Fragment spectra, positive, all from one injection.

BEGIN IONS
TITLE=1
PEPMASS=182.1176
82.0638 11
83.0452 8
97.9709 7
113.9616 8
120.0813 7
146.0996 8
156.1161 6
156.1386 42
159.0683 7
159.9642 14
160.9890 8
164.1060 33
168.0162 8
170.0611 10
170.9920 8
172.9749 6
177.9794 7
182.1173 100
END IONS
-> Likely formula C10H15NO2 ([M+H]+, ion C10H16NO2+). Observed at 3.0 min.

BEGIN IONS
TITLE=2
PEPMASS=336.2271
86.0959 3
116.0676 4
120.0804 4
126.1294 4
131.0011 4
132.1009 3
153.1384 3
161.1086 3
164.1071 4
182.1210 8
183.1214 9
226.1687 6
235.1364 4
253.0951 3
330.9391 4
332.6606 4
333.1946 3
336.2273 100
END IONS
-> Small ions: 153.1384 C9H17N2+, 86.0959 C5H12N+. Observed at 2.5 min.

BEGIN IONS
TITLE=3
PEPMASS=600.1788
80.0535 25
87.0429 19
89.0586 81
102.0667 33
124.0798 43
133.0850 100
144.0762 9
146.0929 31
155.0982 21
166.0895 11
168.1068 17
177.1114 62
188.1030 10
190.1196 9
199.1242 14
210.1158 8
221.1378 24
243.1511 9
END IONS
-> Small ions: 89.0586 C4H9O2+, 87.0429 C4H7O2+. Observed at 4.3 min.

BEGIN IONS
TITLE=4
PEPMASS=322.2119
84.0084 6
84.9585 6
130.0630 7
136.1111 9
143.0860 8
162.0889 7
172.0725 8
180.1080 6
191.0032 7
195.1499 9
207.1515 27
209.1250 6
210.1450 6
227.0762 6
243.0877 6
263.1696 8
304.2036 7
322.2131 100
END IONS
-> Ranked ion formulas (unconfirmed): C15H33NO4P+ 0.32. Small ions: 143.0860 C11H11+, 84.0084 C3H2NO2+. Observed at 2.3 min.

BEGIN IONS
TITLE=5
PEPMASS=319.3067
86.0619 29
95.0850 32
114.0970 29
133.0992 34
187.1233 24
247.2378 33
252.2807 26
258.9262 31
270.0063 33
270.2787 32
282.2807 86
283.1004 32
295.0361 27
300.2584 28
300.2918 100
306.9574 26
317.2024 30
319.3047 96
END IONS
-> Unknown. Observed at 5.3 min.

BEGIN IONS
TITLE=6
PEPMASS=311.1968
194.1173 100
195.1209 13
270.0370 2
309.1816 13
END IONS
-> Ranked ion formulas (unconfirmed): C16H27N2O4+ 0.28. Observed at 2.5 min.

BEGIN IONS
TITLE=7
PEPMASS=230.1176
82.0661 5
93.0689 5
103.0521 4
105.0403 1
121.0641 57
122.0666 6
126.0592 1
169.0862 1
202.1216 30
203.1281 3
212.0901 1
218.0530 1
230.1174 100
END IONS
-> Likely formula C14H15NO2 ([M+H]+, ion C14H16NO2+). Observed at 3.7 min.
Candidates for C14H15NO2 [M+H]+, with the chance of each: Cc1ccc(C=O)n1CCc1ccc(O)cc1 (in silico) (0.12) | other (0.88)
Annotated peaks: 230.1174 precursor | 202.1216 C13H16NO+ | 121.0641 C8H9O+ | 93.0689 C7H9+ | 82.0661 C5H8N+

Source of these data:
Source: Homo sapiens
Acquired on: impact
Preparation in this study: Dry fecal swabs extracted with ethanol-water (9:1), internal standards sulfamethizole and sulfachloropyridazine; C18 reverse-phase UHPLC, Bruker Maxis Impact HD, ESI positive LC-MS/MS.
Time: day 0
Clinical group: healthy
Material: feces
Method: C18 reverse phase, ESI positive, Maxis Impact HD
Extract: ethanol-water (9:1)
Dataset: Malawi Legume Study
